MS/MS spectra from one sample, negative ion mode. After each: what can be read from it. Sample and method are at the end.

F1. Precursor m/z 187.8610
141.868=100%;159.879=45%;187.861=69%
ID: Likely inorganic or metal-containing ion. Confidence 0.80.

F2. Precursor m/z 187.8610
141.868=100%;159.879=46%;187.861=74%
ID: Likely inorganic or metal-containing ion. Confidence 0.80.

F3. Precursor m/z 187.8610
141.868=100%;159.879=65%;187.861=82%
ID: Likely inorganic or metal-containing ion. Confidence 0.80.

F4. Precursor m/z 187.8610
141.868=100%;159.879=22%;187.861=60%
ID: Likely inorganic or metal-containing ion. Confidence 0.80.

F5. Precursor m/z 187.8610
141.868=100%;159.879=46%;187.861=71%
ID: Likely inorganic or metal-containing ion. Confidence 0.80.

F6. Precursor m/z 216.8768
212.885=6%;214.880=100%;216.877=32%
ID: Likely inorganic or metal-containing ion. A better scan would help confirm this. Confidence 0.78.

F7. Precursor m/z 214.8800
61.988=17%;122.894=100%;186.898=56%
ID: Likely inorganic or metal-containing ion. Confidence 0.80.

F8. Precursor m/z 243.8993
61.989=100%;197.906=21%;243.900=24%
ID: Likely inorganic or metal-containing ion. A better scan would help confirm this. Confidence 0.78.

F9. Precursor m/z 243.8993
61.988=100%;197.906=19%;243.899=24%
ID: Likely inorganic or metal-containing ion. A better scan would help confirm this. Confidence 0.78.

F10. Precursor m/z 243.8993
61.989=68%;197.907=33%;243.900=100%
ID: Likely inorganic or metal-containing ion. A better scan would help confirm this. Confidence 0.78.

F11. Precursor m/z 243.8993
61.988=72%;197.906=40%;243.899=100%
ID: Likely inorganic or metal-containing ion. A better scan would help confirm this. Confidence 0.78.

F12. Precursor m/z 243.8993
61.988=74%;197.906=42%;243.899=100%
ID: Likely inorganic or metal-containing ion. A better scan would help confirm this. Confidence 0.78.

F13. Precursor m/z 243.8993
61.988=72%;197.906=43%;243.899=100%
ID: Likely inorganic or metal-containing ion. A better scan would help confirm this. Confidence 0.78.

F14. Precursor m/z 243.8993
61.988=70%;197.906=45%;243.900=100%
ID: Likely inorganic or metal-containing ion. A better scan would help confirm this. Confidence 0.78.

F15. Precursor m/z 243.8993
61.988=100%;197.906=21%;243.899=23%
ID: Likely inorganic or metal-containing ion. A better scan would help confirm this. Confidence 0.78.

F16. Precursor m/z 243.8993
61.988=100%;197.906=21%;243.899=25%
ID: Likely inorganic or metal-containing ion. A better scan would help confirm this. Confidence 0.78.

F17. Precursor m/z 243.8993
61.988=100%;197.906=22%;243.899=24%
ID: Likely inorganic or metal-containing ion. A better scan would help confirm this. Confidence 0.78.

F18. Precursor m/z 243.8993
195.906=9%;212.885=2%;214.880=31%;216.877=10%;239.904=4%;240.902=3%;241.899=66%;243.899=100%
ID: Likely inorganic or metal-containing ion. Confidence 0.80.

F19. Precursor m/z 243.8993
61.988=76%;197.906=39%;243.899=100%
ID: Likely inorganic or metal-containing ion. A better scan would help confirm this. Confidence 0.78.

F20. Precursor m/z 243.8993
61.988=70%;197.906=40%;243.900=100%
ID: Likely inorganic or metal-containing ion. A better scan would help confirm this. Confidence 0.78.

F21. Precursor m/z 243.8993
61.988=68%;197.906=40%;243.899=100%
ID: Likely inorganic or metal-containing ion. A better scan would help confirm this. Confidence 0.78.

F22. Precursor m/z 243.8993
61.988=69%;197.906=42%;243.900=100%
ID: Likely inorganic or metal-containing ion. A better scan would help confirm this. Confidence 0.78.

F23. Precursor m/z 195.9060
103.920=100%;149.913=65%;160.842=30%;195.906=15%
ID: Likely inorganic or metal-containing ion. Confidence 0.80.

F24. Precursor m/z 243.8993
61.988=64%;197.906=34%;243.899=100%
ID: Likely inorganic or metal-containing ion. A better scan would help confirm this. Confidence 0.78.

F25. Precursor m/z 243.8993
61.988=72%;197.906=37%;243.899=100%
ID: Likely inorganic or metal-containing ion. A better scan would help confirm this. Confidence 0.78.

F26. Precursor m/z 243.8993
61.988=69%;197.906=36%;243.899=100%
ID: Likely inorganic or metal-containing ion. A better scan would help confirm this. Confidence 0.78.

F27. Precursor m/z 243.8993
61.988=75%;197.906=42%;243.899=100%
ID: Likely inorganic or metal-containing ion. A better scan would help confirm this. Confidence 0.78.

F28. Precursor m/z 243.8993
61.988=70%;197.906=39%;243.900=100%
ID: Likely inorganic or metal-containing ion. A better scan would help confirm this. Confidence 0.78.

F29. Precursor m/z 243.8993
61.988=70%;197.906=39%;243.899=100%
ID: Likely inorganic or metal-containing ion. A better scan would help confirm this. Confidence 0.78.
